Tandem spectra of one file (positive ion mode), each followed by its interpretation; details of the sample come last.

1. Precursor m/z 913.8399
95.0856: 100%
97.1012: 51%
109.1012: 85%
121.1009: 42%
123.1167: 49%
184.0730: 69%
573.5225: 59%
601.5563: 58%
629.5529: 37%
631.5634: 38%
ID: Low-mass fragments fit 123.1167 C9H15+, 121.1009 C9H13+, 109.1012 C8H13+, 97.1012 C7H13+, 95.0856 C7H11+. Observed at 4293 s.

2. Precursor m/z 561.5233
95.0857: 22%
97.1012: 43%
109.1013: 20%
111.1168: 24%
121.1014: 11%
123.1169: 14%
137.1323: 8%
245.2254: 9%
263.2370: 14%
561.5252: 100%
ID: Candidate ion formulas, none certain: C37H69O3+, score 0.74. Assuming C37H69O3+: main product ions: 263.2370 C18H31O+, 245.2254 C18H29+, 137.1323 C10H17+, 123.1169 C9H15+, 121.1014 C9H13+, 111.1168 C8H15+, 109.1013 C8H13+, 97.1012 C7H13+, 95.0857 C7H11+. Observed at 4293 s.

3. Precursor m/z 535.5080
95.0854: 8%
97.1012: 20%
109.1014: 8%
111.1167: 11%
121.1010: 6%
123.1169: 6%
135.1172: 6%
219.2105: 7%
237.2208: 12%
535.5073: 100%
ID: Ion formula probably C35H67O3+. Confidence 0.58. Observed at 4283 s.
Fragment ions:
m/z 535.5073 precursor
m/z 237.2208 C16H29O+
m/z 219.2105 C16H27+
m/z 135.1172 C10H15+
m/z 123.1169 C9H15+
m/z 121.1010 C9H13+
m/z 111.1167 C8H15+
m/z 109.1014 C8H13+
m/z 97.1012 C7H13+
m/z 95.0854 C7H11+

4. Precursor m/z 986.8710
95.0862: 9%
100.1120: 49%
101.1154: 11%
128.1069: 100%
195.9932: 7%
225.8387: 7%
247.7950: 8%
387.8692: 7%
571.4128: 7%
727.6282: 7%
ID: Low-mass fragments fit 100.1120 C6H14N+, 95.0862 C7H11+. Observed at 4247 s.

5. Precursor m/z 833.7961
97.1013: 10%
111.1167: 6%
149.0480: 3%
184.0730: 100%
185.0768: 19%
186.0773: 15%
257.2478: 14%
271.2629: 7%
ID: Low-mass fragments fit 111.1167 C8H15+, 97.1013 C7H13+. Observed at 4336 s.

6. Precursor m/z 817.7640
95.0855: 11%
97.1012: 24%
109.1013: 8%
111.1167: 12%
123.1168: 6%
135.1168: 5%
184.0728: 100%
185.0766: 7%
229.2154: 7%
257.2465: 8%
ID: Low-mass fragments fit 123.1168 C9H15+, 111.1167 C8H15+, 109.1013 C8H13+, 97.1012 C7H13+, 95.0855 C7H11+. Observed at 4271 s.

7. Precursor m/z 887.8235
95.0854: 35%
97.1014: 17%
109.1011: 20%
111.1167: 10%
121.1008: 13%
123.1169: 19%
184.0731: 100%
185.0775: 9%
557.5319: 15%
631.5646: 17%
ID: Low-mass fragments fit 123.1169 C9H15+, 121.1008 C9H13+, 111.1167 C8H15+, 109.1011 C8H13+, 97.1014 C7H13+, 95.0854 C7H11+. Observed at 4278 s.

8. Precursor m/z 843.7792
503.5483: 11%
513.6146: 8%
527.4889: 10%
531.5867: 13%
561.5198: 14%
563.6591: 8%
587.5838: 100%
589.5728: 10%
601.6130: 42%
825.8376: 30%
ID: Ion formula probably C55H103O5+. A better scan would help confirm this. Much of the strong signal is not assigned to this ion. Observed at 4282 s.

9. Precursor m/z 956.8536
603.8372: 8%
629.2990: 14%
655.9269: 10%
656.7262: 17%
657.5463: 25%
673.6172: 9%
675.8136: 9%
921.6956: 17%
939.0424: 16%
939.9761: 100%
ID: Ion formula probably C61H112NO6+. The selected precursor is its M+2 isotope peak. Observed at 4261 s.

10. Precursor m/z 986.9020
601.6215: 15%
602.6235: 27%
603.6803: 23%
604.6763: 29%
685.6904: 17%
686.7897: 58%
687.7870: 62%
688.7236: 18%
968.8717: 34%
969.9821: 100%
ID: Ion formula probably C63H118NO6+. The selected precursor is its M+2 isotope peak. Observed at 4328 s.

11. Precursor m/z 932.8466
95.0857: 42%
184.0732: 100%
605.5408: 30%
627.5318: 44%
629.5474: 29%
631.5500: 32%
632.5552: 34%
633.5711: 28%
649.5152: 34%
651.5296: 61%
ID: Low-mass fragments fit 95.0857 C7H11+. Observed at 4264 s.

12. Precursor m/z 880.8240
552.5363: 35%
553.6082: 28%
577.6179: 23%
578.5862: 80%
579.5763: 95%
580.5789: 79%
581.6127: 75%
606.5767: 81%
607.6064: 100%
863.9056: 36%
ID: Ion formula probably C55H108NO6+. The selected precursor is its M+2 isotope peak. Observed at 4278 s.

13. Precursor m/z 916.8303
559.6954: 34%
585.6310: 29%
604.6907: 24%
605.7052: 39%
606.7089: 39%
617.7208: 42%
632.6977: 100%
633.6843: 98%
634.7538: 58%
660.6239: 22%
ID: Ion formula probably C58H110NO6+. Observed at 4281 s.

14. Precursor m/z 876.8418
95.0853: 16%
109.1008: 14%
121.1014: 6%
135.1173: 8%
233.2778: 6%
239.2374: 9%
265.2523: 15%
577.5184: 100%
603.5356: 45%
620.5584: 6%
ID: Ion formula probably C56H110NO5+. Observed at 4332 s.
Fragment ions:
m/z 620.5584 C39H74NO4+
m/z 577.5184 C37H69O4+
m/z 265.2523 C18H33O+
m/z 239.2374 C16H31O+
m/z 135.1173 C10H15+
m/z 121.1014 C9H13+
m/z 109.1008 C8H13+
m/z 95.0853 C7H11+

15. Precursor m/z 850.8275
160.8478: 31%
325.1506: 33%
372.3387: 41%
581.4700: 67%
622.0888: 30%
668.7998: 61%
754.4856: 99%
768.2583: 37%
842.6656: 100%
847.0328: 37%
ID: Ion formula probably C54H108NO5+. A better scan would help confirm this. Observed at 4327 s.

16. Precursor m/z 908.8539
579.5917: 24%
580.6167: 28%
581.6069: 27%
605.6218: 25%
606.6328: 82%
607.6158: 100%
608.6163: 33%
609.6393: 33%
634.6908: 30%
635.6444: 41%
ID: Ion formula probably C57H112NO6+. The selected precursor is its M+2 isotope peak. Observed at 4322 s.

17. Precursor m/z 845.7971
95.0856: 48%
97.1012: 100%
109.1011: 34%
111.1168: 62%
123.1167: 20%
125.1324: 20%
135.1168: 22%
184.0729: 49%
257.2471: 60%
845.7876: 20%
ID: Low-mass fragments fit 135.1168 C10H15+, 125.1324 C9H17+, 123.1167 C9H15+, 111.1168 C8H15+, 109.1011 C8H13+, 97.1012 C7H13+, 95.0856 C7H11+. Observed at 4308 s.

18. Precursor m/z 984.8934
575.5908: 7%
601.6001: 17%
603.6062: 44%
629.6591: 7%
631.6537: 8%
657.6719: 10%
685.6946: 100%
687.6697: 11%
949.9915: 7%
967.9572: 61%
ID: Ion formula probably C63H118NO6+. Observed at 4325 s.

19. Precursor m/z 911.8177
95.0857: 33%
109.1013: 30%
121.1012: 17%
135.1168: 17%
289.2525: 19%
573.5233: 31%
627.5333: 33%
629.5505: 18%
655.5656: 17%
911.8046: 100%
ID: Low-mass fragments fit 135.1168 C10H15+, 121.1012 C9H13+, 109.1013 C8H13+, 95.0857 C7H11+. Observed at 4257 s.

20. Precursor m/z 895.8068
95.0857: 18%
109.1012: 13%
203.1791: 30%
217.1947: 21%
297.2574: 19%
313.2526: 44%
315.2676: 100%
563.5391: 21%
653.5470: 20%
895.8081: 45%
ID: Ion formula probably C54H107N2O7+. This ion alone may not settle the call. Confidence 0.65. Observed at 4305 s.
Fragment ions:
m/z 895.8081 precursor
m/z 653.5470 C38H73N2O6+
m/z 563.5391 C37H71O3+
m/z 315.2676 C22H35O+
m/z 313.2526 C22H33O+
m/z 297.2574 C22H33+
m/z 217.1947 C16H25+
m/z 203.1791 C15H23+
m/z 109.1012 C8H13+
m/z 95.0857 C7H11+

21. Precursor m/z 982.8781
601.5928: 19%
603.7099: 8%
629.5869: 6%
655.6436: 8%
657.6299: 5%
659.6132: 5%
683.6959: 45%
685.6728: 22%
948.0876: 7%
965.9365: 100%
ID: Ion formula probably C63H116NO6+. Much of the strong signal is not assigned to this ion. Observed at 4297 s.

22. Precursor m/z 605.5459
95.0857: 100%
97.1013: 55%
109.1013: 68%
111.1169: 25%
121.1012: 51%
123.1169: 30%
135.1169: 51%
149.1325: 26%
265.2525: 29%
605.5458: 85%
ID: Low-mass fragments fit 149.1325 C11H17+, 135.1169 C10H15+, 123.1169 C9H15+, 121.1012 C9H13+, 111.1169 C8H15+, 109.1013 C8H13+, 97.1013 C7H13+, 95.0857 C7H11+. Observed at 4248 s.

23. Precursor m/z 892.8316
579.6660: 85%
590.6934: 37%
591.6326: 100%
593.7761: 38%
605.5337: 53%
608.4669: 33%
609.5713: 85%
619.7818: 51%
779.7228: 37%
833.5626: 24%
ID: Ion formula probably C56H110NO6+. Observed at 4311 s.

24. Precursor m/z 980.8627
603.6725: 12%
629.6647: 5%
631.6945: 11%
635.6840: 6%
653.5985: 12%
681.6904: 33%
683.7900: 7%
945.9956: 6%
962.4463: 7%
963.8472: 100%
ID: Ion formula probably C63H114NO6+. Observed at 4267 s.

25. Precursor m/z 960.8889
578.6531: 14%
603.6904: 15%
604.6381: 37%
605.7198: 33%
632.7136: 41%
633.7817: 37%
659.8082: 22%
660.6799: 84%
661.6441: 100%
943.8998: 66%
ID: Ion formula probably C61H116NO6+. The selected precursor is its M+2 isotope peak. Observed at 4320 s.

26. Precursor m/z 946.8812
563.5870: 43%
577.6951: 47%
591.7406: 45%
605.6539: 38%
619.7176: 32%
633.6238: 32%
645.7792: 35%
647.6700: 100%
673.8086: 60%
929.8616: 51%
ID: Ion formula probably C60H116NO6+. Observed at 4340 s.

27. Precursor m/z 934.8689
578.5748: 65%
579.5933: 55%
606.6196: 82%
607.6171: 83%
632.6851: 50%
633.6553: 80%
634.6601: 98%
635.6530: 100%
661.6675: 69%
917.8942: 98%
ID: Ion formula probably C59H114NO6+. The selected precursor is its M+2 isotope peak. Observed at 4319 s.

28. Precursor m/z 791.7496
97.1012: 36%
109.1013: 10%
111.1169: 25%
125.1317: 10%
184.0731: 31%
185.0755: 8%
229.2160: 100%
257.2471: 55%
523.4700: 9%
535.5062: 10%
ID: Low-mass fragments fit 125.1317 C9H17+, 111.1169 C8H15+, 109.1013 C8H13+, 97.1012 C7H13+. Observed at 4269 s.

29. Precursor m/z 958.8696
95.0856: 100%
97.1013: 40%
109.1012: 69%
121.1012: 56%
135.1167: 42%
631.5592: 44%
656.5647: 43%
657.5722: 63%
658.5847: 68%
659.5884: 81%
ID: Composition C61H114NO6+; not identified further. Class: Glycerolipids. The selected precursor is its M+2 isotope peak. Confidence 0.91. Observed at 4304 s.

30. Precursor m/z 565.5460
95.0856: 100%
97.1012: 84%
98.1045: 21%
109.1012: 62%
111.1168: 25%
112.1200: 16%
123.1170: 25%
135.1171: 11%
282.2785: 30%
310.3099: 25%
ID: Low-mass fragments fit 135.1171 C10H15+, 123.1170 C9H15+, 111.1168 C8H15+, 109.1012 C8H13+, 97.1012 C7H13+, 95.0856 C7H11+. Candidate ion formulas, none certain: C39H69N2+, score 0.24. Observed at 4272 s.

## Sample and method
Organism or sample type: Homo sapiens
Mass spectrometer: LTQ Orbitrap Velos
Preparation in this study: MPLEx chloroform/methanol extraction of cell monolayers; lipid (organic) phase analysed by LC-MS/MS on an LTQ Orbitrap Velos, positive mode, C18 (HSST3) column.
Sample metadata: method: lipidomics LC-MS/MS, positive mode, C18 column, LTQ Orbitrap Velos; extract: MPLEx chloroform/methanol, organic phase (lipids); treatment: pandemic H1N1 influenza virus (Cal04); strain: Calu-3; material: cultured lung cells, lipid extract; time: 48 h
Study: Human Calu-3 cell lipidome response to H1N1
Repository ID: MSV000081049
